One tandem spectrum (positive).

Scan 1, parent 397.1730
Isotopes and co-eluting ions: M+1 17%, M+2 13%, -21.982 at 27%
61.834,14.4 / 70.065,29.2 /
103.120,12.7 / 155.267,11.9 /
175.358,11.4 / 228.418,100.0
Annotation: Best ion formula, uncertain: C17H30KN2O6+. Another ion of the same compound would help confirm this. Much of the strong signal is not assigned to this ion. RT = 90 s Energy setting: 50.

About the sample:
Species: Escherichia coli
Acquired on: Thermo Orbitrap Exploris 240
Sample metadata: material: culture supernatant; time: 4 h; strain: clinical isolate; dose: 4x MIC
Study: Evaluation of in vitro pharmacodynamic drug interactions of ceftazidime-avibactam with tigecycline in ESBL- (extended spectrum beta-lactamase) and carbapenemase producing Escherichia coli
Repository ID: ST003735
